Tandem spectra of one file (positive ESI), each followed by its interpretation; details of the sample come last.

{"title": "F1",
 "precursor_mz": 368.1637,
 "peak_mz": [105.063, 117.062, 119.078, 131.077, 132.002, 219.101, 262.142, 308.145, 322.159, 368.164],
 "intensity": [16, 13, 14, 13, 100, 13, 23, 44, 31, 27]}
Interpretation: Precursor loses CH2O2 to 322.159, C2H4O2 to 308.145. Candidate ion formulas, none certain: C17H26N3O4S+ (91% of fragment height). Eluted at 401 s.

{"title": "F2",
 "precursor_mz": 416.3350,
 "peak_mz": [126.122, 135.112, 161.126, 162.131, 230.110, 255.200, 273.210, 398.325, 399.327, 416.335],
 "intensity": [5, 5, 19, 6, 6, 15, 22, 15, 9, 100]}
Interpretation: Precursor loses H2O to 398.325. Eluted at 405 s.

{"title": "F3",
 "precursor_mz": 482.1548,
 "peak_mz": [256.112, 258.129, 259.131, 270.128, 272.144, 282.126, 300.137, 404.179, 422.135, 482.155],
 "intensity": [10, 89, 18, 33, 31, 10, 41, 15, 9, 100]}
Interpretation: Precursor loses C2H4O2 to 422.135. Candidate ion formulas, none certain: C24H24N3O8+ (95% of fragment height); C29H24NO6+ (96% of fragment height). Eluted at 407 s.

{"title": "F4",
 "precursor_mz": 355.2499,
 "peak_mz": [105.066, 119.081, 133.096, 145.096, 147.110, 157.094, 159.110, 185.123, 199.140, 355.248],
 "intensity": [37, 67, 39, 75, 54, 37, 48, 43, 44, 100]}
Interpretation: Low-mass fragments fit 145.096 C6H13N2O2+. Eluted at 427 s.

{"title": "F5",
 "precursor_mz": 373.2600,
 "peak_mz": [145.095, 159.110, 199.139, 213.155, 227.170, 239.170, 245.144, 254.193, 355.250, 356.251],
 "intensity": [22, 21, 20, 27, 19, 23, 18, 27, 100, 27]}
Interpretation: Precursor loses H2O to 355.250. Eluted at 427 s.

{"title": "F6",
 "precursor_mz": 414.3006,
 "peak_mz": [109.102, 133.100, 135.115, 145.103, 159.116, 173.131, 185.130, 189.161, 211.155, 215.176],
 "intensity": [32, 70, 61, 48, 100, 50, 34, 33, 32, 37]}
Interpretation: Tentative composition C26H40NO3+. Possibly formed in the source. Eluted at 437 s.

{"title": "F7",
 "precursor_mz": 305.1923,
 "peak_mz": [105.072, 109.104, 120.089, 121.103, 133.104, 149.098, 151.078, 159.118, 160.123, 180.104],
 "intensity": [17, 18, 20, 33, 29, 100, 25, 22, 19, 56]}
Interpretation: Low-mass fragments fit 121.103 C9H13+. Eluted at 453 s.

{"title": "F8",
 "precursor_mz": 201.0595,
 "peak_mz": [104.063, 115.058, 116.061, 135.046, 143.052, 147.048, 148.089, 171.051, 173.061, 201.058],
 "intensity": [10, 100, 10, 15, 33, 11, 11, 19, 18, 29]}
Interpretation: Precursor loses C3H2O3 to 115.058. Candidate ion formulas, none certain: C9H13O3S+ (53% of fragment height). Eluted at 458 s.

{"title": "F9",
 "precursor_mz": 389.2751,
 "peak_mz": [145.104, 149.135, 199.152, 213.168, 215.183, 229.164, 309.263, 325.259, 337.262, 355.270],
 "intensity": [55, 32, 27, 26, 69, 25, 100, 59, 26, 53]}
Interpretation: Precursor loses CH2O2 + H2O to 325.259. Eluted at 469 s.

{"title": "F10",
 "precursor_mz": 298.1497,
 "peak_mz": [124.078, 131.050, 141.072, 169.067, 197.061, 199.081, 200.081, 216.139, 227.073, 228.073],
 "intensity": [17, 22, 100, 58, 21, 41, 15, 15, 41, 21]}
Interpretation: Low-mass fragments fit 124.078 C7H10NO+. Candidate ion formulas, none certain: C15H24NO3S+ (79% of fragment height). Eluted at 469 s.

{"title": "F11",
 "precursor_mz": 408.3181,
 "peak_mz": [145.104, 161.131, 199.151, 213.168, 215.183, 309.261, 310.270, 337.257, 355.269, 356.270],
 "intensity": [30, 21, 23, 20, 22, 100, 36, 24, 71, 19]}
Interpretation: No confident match or formula. Eluted at 476 s.

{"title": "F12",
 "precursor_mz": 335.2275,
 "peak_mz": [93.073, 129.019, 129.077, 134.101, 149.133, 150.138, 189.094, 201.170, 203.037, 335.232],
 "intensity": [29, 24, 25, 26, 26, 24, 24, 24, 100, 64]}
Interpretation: Low-mass fragments fit 149.133 C11H17+. Eluted at 491 s.

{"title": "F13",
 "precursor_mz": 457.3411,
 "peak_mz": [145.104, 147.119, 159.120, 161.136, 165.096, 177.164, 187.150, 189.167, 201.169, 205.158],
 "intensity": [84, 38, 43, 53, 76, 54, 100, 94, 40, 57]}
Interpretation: Not annotated. Eluted at 491 s.

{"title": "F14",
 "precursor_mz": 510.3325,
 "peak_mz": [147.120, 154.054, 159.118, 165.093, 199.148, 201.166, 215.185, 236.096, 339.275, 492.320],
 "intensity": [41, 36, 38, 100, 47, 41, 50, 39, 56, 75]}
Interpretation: Precursor loses H2O to 492.320. Eluted at 493 s.

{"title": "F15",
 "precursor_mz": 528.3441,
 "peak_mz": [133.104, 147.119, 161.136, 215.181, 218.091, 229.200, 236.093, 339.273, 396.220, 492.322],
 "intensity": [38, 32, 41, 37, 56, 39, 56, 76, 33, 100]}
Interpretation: Precursor loses 2 H2O to 492.322. Eluted at 495 s.

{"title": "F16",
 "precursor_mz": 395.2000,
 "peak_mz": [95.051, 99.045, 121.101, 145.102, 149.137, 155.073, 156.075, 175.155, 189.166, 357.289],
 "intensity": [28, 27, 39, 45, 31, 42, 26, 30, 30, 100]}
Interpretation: Low-mass fragments fit 95.051 C6H7O+. Eluted at 501 s.

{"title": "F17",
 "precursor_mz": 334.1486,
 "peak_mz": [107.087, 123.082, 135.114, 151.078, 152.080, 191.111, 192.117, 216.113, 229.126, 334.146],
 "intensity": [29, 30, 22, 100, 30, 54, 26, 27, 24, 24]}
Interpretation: Low-mass fragments fit 123.082 C8H11O+, 107.087 C8H11+. Eluted at 516 s.

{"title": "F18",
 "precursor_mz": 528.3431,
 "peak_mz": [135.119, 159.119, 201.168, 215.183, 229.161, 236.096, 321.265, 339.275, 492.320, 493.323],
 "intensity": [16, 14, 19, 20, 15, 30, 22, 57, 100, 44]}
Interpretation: Precursor loses 2 H2O to 492.320. Eluted at 526 s.

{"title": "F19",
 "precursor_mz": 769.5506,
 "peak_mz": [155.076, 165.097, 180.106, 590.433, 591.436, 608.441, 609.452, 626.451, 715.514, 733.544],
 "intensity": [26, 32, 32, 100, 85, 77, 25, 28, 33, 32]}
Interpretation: Precursor loses 3 H2O to 715.514. Eluted at 537 s.

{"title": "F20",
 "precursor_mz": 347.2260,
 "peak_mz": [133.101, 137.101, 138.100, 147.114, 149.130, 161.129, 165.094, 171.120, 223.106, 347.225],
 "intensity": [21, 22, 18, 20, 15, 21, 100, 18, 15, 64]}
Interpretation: Unassigned. Eluted at 542 s.

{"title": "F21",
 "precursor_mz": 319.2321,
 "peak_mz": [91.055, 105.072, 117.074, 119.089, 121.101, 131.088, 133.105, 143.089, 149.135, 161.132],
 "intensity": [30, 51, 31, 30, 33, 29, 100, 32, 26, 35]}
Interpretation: Not annotated. Eluted at 548 s.

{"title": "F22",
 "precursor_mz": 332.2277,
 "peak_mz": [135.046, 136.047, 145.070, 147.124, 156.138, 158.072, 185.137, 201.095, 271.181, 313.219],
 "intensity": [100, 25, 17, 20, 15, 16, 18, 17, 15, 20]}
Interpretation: Low-mass fragments fit 147.124 C5H15N4O+. Candidate ion formulas, none certain: C17H34NO3S+ (58% of fragment height). Eluted at 562 s.

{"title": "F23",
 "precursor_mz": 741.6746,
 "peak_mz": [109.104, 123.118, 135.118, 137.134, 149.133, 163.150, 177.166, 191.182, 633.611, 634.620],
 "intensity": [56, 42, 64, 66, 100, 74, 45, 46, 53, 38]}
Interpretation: Low-mass fragments fit 163.150 C12H19+, 149.133 C11H17+, 137.134 C10H17+, 135.118 C10H15+, 123.118 C9H15+. Eluted at 567 s.

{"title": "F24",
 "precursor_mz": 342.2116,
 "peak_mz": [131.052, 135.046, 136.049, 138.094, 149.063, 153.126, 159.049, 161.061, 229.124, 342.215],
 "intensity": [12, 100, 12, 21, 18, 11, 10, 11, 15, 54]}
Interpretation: Candidate ion formulas, none certain: C18H32NO3S+ (68% of fragment height). Eluted at 573 s.

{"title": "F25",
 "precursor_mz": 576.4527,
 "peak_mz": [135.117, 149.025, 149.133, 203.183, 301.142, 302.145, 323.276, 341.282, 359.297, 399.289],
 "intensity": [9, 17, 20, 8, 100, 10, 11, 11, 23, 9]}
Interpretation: Low-mass fragments fit 135.117 C10H15+. Eluted at 602 s.

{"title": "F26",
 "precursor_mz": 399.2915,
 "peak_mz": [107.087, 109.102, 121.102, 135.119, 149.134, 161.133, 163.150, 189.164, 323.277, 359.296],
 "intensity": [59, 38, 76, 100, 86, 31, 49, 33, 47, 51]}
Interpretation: Likely Lithocholic acid, CC(CCC(=O)O)C1CCC2C3CCC4CC(O)CCC4(C)C3CCC12C or a close isomer (C24H40O3, [M+Na]+). A better scan would help confirm this. (p = 0.83). Eluted at 603 s.
Peaks: m/z 107.087 C8H11+; m/z 109.102 C8H13+; m/z 121.102 C9H13+; m/z 135.119 C10H15+; m/z 149.134 C11H17+; m/z 161.133 C12H17+; m/z 163.150 C12H19+; m/z 189.164 C14H21+; m/z 323.277 C24H35+ (loss of H5NaO3)
Ranked candidates for C24H40O3 [M+Na]+: Lithocholic acid, CC(CCC(=O)O)C1CCC2C3CCC4CC(O)CCC4(C)C3CCC12C (0.46); CC(CCC(=O)O)C1CCC2C3CCC4CCCCC4(C)C3C(O)CC12C (0.09); 7alpha-Hydroxy-5beta-cholan-24-oic Acid, CC(CCC(=O)O)C1CCC2C3C(O)CC4CCCCC4(C)C3CCC12C (0.08); CC(CCC(=O)O)C1CCC2C3CC(O)C4CCCCC4(C)C3CCC12C (0.04); CC(CCC(=O)O)C1CCC2C3CCC4CC(O)CCC4C3CCCC12C (0.03); other (0.30)

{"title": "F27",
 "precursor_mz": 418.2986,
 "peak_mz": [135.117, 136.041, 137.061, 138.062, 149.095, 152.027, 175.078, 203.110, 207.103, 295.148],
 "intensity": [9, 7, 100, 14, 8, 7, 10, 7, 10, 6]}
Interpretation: Tentative composition C25H40NO4+. (p = 0.53). Eluted at 630 s.
Peaks: m/z 135.117 C10H15+; m/z 136.041 C7H6NO2+; m/z 137.061 C8H9O2+; m/z 149.095 C10H13O+; m/z 207.103 C12H15O3+

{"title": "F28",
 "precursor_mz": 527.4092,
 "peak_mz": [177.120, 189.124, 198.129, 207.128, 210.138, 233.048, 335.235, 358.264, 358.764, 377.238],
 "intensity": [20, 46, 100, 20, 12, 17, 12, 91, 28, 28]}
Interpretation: Unknown. Eluted at 654 s.

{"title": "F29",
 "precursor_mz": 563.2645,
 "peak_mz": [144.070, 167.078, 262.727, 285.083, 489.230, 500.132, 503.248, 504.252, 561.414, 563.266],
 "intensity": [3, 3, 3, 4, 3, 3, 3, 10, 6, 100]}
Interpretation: Precursor loses C2H4O2 to 503.248. Eluted at 694 s.

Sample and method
Species: Homo sapiens
MS platform: maXis
Study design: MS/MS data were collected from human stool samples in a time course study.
Method: maXis instrument, MS/MS
Material: stool
Study: Human Stool Study from Human Stool
MassIVE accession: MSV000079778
